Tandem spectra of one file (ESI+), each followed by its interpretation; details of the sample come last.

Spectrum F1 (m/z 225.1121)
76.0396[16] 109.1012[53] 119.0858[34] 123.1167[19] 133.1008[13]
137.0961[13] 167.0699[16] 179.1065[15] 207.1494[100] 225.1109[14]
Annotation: Mass differences fit CH2O2 to 179.1065. Low-mass fragments fit 137.0961 C9H13O+, 133.1008 C10H13+, 123.1167 C9H15+, 119.0858 C9H11+, 109.1012 C8H13+, 76.0396 C2H6NO2+. No formula scored well. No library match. It comes off at 2.7 min.

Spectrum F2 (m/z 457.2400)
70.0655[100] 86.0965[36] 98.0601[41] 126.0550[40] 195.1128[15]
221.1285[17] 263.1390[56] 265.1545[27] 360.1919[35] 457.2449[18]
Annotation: Tentative composition C19H33N6O7+. The call may need more than this one scan. Estimated probability 0.67. It comes off at 2.8 min.
Peaks:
- 457.2449 C19H33N6O7+ precursor
- 265.1545 C14H21N2O3+
- 263.1390 C14H19N2O3+
- 221.1285 C12H17N2O2+
- 195.1128 C10H15N2O2+
- 126.0550 C6H8NO2+
- 98.0601 C5H8NO+
- 86.0965 C5H12N+
- 70.0655 C4H8N+

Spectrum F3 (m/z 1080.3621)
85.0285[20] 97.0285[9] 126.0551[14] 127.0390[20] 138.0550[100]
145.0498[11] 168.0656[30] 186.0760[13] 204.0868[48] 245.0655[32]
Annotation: Low-mass fragments fit 168.0656 C8H10NO3+, 138.0550 C7H8NO2+, 127.0390 C6H7O3+, 126.0551 C6H8NO2+, 97.0285 C5H5O2+, 85.0285 C4H5O2+. No formula scored well. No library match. It comes off at 2.8 min.

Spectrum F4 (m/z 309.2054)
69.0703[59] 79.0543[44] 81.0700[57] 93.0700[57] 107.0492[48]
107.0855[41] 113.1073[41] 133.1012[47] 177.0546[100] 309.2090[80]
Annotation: Low-mass fragments fit 133.1012 C10H13+, 113.1073 C6H13N2+, 107.0855 C8H11+, 107.0492 C7H7O+, 93.0700 C7H9+, 81.0700 C6H9+, 79.0543 C6H7+, 69.0703 C5H9+. No formula scored well. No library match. It comes off at 2.8 min.

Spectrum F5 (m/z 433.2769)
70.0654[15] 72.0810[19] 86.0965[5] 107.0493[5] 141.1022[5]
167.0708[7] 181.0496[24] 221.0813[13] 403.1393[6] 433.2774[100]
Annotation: Low-mass fragments fit 167.0708 C9H11O3+, 141.1022 C7H13N2O+, 107.0493 C7H7O+, 86.0965 C5H12N+, 72.0810 C4H10N+, 70.0654 C4H8N+. No formula scored well. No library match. It comes off at 2.8 min.

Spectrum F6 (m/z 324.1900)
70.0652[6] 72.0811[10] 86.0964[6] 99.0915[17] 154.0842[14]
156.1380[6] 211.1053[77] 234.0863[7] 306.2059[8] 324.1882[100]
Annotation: Tentative composition C14H27N3NaO4+. This ion alone may not settle the call. Estimated probability 0.58. It comes off at 2.8 min.
Peaks:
- 324.1882 C14H27N3NaO4+ precursor
- 211.1053 C8H16N2NaO3+
- 156.1380 C9H18NO+
- 154.0842 C6H13NNaO2+
- 99.0915 C5H11N2+
- 86.0964 C5H12N+
- 72.0811 C4H10N+
- 70.0652 C4H8N+

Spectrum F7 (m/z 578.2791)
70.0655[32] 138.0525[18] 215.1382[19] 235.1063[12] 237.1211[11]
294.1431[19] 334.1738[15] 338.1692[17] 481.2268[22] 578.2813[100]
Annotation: Likely formula C25H41N5O9 ([M+Na]+, ion C25H41N5NaO9+). Estimated probability 0.89. It comes off at 2.8 min.
Peaks:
- 578.2813 C25H41N5NaO9+ precursor
- 481.2268 C20H34N4NaO8+ loss of C5H7NO
- 338.1692 C14H25N3NaO5+
- 334.1738 C15H25N3NaO4+
- 294.1431 C12H21N3NaO4+
- 237.1211 C10H18N2NaO3+
- 235.1063 C10H13N5O2+•
- 215.1382 C10H19N2O3+
- 138.0525 C5H9NNaO2+
- 70.0655 C4H8N+

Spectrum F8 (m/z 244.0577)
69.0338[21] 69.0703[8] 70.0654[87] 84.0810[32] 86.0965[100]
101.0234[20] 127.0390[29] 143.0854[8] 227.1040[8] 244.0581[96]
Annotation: Tentative formulas, best first: C6H15NO7P+ 0.53. If C6H15NO7P+: main product ions: 127.0390 C6H7O3+, 101.0234 C4H5O3+, 86.0965 C5H12N+, 84.0810 C5H10N+, 70.0654 C4H8N+, 69.0703 C5H9+, 69.0338 C4H5O+. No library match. It comes off at 2.8 min.

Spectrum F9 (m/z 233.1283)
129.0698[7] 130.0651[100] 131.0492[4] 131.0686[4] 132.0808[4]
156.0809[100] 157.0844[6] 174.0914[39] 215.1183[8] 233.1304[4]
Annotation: [M+H]+ of C13H16N2O2; best candidate, uncertain: N-acetyl-l-tryptophanol, CC(=O)NC(CO)Cc1c[nH]c2ccccc12. Estimated probability 0.62. It comes off at 2.8 min.
Peaks:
- 233.1304 C13H17N2O2+ precursor
- 215.1183 C13H15N2O+ loss of H2O
- 174.0914 C11H12NO+ loss of C2H5NO
- 156.0809 C11H10N+ loss of C2H7NO2
- 130.0651 C9H8N+
- 129.0698 C10H9+
Candidates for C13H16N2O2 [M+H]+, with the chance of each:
- N-acetyl-l-tryptophanol, CC(=O)NC(CO)Cc1c[nH]c2ccccc12 0.62
- other 0.38

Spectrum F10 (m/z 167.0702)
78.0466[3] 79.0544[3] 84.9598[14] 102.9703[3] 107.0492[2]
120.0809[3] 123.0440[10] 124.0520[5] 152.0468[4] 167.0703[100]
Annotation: Mass differences fit C2H4O2 to 107.0492. Low-mass fragments fit 123.0440 C7H7O2+, 107.0492 C7H7O+, 79.0544 C6H7+. No formula scored well. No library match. It comes off at 2.8 min.

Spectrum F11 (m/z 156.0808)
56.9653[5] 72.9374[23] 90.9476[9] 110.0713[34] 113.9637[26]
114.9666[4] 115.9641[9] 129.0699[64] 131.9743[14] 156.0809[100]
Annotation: Tentative composition C11H10N+. May be an in-source fragment. It comes off at 2.8 min.

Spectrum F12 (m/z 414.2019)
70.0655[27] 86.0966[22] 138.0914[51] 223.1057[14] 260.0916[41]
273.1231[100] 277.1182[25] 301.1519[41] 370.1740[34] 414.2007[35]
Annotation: Low-mass fragments fit 138.0914 C8H12NO+, 86.0966 C5H12N+, 70.0655 C4H8N+. No formula scored well. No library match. It comes off at 2.8 min.

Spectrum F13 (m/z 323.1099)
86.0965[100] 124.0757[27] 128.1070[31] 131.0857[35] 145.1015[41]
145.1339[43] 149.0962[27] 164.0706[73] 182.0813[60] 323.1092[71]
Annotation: Low-mass fragments fit 149.0962 C10H13O+, 145.1339 C7H17N2O+, 145.1015 C11H13+, 131.0857 C10H11+, 128.1070 C7H14NO+, 124.0757 C7H10NO+, 86.0965 C5H12N+. Tentative formulas, best first: C12H15N6O5+ 0.14. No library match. It comes off at 2.8 min.

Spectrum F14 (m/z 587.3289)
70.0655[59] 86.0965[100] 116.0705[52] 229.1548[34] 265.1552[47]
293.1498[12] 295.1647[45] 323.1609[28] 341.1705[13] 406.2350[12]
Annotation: Tentative composition C27H47N4O10+. Estimated probability 0.65. It comes off at 2.8 min.
Peaks:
- 341.1705 C16H25N2O6+
- 323.1609 C16H23N2O5+
- 295.1647 C15H23N2O4+
- 293.1498 C15H21N2O4+
- 265.1552 C14H21N2O3+
- 229.1548 C11H21N2O3+
- 116.0705 C5H10NO2+
- 86.0965 C5H12N+
- 70.0655 C4H8N+

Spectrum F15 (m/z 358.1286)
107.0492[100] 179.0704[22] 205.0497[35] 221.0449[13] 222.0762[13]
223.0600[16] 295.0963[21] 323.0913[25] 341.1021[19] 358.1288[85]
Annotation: Likely formula C19H19NO6 ([M+H]+, ion C19H20NO6+). Estimated probability 0.86. It comes off at 2.8 min.
Peaks:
- 358.1288 C19H20NO6+ precursor
- 341.1021 C19H17O6+ loss of NH3
- 323.0913 C19H15O5+ loss of H2O + NH3
- 295.0963 C18H15O4+ loss of CH5NO2
- 223.0600 C11H11O5+
- 222.0762 C11H12NO4+
- 221.0449 C11H9O5+
- 205.0497 C11H9O4+
- 179.0704 C10H11O3+
- 107.0492 C7H7O+
Candidates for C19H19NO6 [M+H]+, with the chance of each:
- O=C1c2c(cc(O)c(C3CCCN3)c2O)OC(c2ccc(O)cc2)C1O (in silico) 0.19
- other 0.81

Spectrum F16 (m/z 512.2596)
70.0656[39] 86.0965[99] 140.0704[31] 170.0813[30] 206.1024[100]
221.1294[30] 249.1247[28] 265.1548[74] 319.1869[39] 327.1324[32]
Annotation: Low-mass fragments fit 170.0813 C8H12NO3+, 140.0704 C7H10NO2+, 86.0965 C5H12N+, 70.0656 C4H8N+. Tentative formulas, best first: C24H38N3O9+ 0.29. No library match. It comes off at 2.8 min.

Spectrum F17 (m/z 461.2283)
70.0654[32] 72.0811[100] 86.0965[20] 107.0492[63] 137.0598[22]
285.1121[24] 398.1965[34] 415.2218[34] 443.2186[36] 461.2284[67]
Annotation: Likely formula C24H32N2O7 ([M+H]+, ion C24H33N2O7+). Estimated probability 0.89. It comes off at 2.9 min.
Peaks:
- 461.2284 C24H33N2O7+ precursor
- 443.2186 C24H31N2O6+ loss of H2O
- 415.2218 C23H31N2O5+ loss of CH2O2
- 398.1965 C23H28NO5+ loss of CH5NO2
- 285.1121 C17H17O4+
- 137.0598 C8H9O2+
- 107.0492 C7H7O+
- 86.0965 C5H12N+
- 72.0811 C4H10N+
- 70.0654 C4H8N+

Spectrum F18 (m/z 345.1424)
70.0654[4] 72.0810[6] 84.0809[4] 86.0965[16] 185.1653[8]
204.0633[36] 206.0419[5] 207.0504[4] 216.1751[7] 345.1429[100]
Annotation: Low-mass fragments fit 86.0965 C5H12N+, 84.0809 C5H10N+, 72.0810 C4H10N+, 70.0654 C4H8N+. Tentative formulas, best first: C16H22N2NaO5+ 0.09. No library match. It comes off at 2.9 min.

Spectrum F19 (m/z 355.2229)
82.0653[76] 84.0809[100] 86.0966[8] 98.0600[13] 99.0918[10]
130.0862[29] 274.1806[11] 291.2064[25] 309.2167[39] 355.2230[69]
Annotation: Likely formula C18H30N2O5 ([M+H]+, ion C18H31N2O5+). A better scan would help confirm this. Estimated probability 0.71. It comes off at 2.9 min.
Peaks:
- 355.2230 C18H31N2O5+ precursor
- 309.2167 C17H29N2O3+ loss of CH2O2
- 291.2064 C17H27N2O2+ loss of CH2O2 + H2O
- 274.1806 C17H24NO2+ loss of CH7NO3
- 130.0862 C6H12NO2+
- 99.0918 C5H11N2+
- 98.0600 C5H8NO+
- 86.0966 C5H12N+
- 84.0809 C5H10N+
- 82.0653 C5H8N+

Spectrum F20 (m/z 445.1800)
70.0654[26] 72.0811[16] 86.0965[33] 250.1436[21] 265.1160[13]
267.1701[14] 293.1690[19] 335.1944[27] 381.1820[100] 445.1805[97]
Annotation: Likely formula C18H34N2O5S2 ([M+Na]+, ion C18H34N2NaO5S2+). This ion alone may not settle the call. Estimated probability 0.75. It comes off at 2.9 min.
Peaks:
- 445.1805 C18H34N2NaO5S2+ precursor
- 381.1820 C17H30N2NaO4S+ loss of CH4OS
- 335.1944 C16H28N2NaO4+
- 293.1690 C16H25N2OS+
- 267.1701 C14H23N2O3+
- 265.1160 C11H18N2NaO4+
- 86.0965 C5H12N+
- 72.0811 C4H10N+
- 70.0654 C4H8N+

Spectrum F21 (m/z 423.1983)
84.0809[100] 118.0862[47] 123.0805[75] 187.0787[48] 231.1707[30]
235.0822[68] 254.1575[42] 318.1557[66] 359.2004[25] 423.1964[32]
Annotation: Likely formula C18H34N2O5S2 ([M+H]+, ion C18H35N2O5S2+). Estimated probability 0.79. It comes off at 2.9 min.
Peaks:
- 423.1964 C18H35N2O5S2+ precursor
- 359.2004 C17H31N2O4S+ loss of CH4OS
- 318.1557 C15H28NO2S2+
- 254.1575 C14H24NOS+
- 235.0822 C10H19O2S2+
- 231.1707 C11H23N2O3+
- 187.0787 C9H15O2S+
- 123.0805 C8H11O+
- 118.0862 C5H12NO2+
- 84.0809 C5H10N+

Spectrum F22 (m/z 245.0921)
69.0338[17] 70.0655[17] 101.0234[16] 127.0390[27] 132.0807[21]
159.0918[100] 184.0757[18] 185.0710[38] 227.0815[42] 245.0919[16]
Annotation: Tentative composition C13H13N2O3+. A better scan would help confirm this. Estimated probability 0.88. It comes off at 2.9 min.
Peaks:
- 245.0919 C13H13N2O3+ precursor
- 227.0815 C13H11N2O2+ loss of H2O
- 185.0710 C11H9N2O+ loss of C2H4O2
- 184.0757 C12H10NO+ loss of CH3NO2
- 159.0918 C10H11N2+ loss of C3H2O3
- 132.0807 C9H10N+
- 127.0390 C6H7O3+
- 101.0234 C4H5O3+
- 70.0655 C4H8N+
- 69.0338 C4H5O+

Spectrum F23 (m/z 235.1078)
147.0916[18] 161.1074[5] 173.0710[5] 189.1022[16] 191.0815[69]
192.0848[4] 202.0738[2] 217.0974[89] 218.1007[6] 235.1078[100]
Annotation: [M+H]+ of C12H14N2O3; best candidate, uncertain: 4-(2-hydroxyethyl)-6,7-dimethyl-1H-quinoxaline-2,3-dione, Cc1cc2[nH]c(=O)c(=O)n(CCO)c2cc1C. Estimated probability 0.56. It comes off at 2.9 min.
Peaks:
- 235.1078 C12H15N2O3+ precursor
- 217.0974 C12H13N2O2+ loss of H2O
- 191.0815 C10H11N2O2+ loss of C2H4O
- 189.1022 C11H13N2O+ loss of CH2O2
- 173.0710 C10H9N2O+ loss of C2H6O2
- 161.1074 C10H13N2+ loss of C2H2O3
- 147.0916 C9H11N2+ loss of C3H4O3
Candidates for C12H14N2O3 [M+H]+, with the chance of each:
- 4-(2-hydroxyethyl)-6,7-dimethyl-1H-quinoxaline-2,3-dione, Cc1cc2[nH]c(=O)c(=O)n(CCO)c2cc1C 0.56
- other 0.44

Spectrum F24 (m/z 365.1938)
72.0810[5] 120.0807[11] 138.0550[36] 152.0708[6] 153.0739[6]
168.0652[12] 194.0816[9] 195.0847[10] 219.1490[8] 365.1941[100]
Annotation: Low-mass fragments fit 152.0708 C8H10NO2+, 138.0550 C7H8NO2+, 120.0807 C8H10N+, 72.0810 C4H10N+. No formula scored well. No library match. It comes off at 2.9 min.

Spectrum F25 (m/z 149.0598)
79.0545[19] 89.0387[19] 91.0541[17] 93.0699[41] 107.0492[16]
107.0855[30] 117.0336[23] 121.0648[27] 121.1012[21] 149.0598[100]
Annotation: Tentative composition C9H9O2+. Estimated probability 0.88. It comes off at 2.9 min.
Peaks:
- 149.0598 C9H9O2+ precursor
- 121.0648 C8H9O+ loss of CO
- 117.0336 C8H5O+ loss of CH4O
- 107.0492 C7H7O+ loss of C2H2O
- 93.0699 C7H9+ loss of C2O2
- 91.0541 C7H7+ loss of C2H2O2
- 89.0387 C7H5+ loss of C2H4O2
- 79.0545 C6H7+ loss of C3H2O2

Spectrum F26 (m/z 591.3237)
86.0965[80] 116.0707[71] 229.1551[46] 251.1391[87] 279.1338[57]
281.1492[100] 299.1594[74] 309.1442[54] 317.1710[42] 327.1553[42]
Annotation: Likely formula C26H46N4O11 ([M+H]+, ion C26H47N4O11+). Estimated probability 0.76. It comes off at 2.9 min.
Peaks:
- 327.1553 C15H23N2O6+
- 317.1710 C14H25N2O6+
- 309.1442 C15H21N2O5+
- 299.1594 C14H23N2O5+
- 281.1492 C14H21N2O4+
- 279.1338 C14H19N2O4+
- 251.1391 C13H19N2O3+
- 229.1551 C11H21N2O3+
- 116.0707 C5H10NO2+
- 86.0965 C5H12N+

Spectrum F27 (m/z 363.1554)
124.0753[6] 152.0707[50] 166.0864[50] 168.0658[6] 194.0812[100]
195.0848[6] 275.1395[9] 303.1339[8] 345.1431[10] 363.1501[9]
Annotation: Tentative composition C18H23N2O6+. Estimated probability 0.50. It comes off at 2.9 min.
Peaks:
- 345.1431 C18H21N2O5+ loss of H2O
- 303.1339 C16H19N2O4+ loss of C2H4O2
- 275.1395 C15H19N2O3+ loss of C3H4O3
- 194.0812 C10H12NO3+
- 168.0658 C8H10NO3+
- 166.0864 C9H12NO2+
- 152.0707 C8H10NO2+
- 124.0753 C7H10NO+

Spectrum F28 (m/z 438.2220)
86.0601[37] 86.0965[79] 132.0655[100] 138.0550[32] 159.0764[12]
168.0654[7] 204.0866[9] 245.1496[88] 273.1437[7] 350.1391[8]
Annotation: Low-mass fragments fit 168.0654 C8H10NO3+, 159.0764 C6H11N2O3+, 138.0550 C7H8NO2+, 132.0655 C5H10NO3+, 86.0965 C5H12N+, 86.0601 C4H8NO+. No formula scored well. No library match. It comes off at 2.9 min.

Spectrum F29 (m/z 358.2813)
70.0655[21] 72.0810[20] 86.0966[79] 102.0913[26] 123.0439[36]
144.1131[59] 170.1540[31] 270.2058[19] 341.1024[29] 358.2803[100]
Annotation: Low-mass fragments fit 170.1540 C10H20NO+, 144.1131 C6H14N3O+, 123.0439 C7H7O2+, 102.0913 C5H12NO+, 86.0966 C5H12N+, 72.0810 C4H10N+, 70.0655 C4H8N+. No formula scored well. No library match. It comes off at 2.9 min.

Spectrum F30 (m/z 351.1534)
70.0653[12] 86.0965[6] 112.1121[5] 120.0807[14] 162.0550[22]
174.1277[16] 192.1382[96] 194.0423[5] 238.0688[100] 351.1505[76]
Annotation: Tentative composition C15H24N2NaO6+. This ion alone may not settle the call. Estimated probability 0.82. It comes off at 2.9 min.
Peaks:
- 351.1505 C15H24N2NaO6+ precursor
- 238.0688 C9H13NNaO5+
- 194.0423 C7H9NNaO4+
- 192.1382 C12H18NO+
- 174.1277 C12H16N+
- 162.0550 C9H8NO2+
- 120.0807 C8H10N+
- 112.1121 C7H14N+
- 86.0965 C5H12N+
- 70.0653 C4H8N+

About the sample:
Species: Homo sapiens
MS platform: Q Exactive
Study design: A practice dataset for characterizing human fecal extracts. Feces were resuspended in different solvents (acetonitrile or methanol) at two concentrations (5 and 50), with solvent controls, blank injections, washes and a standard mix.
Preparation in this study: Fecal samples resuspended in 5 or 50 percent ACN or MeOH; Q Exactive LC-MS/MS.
Run details: material: feces; extract: 5% methanol
Title: Fecal characterization test dataset
Repository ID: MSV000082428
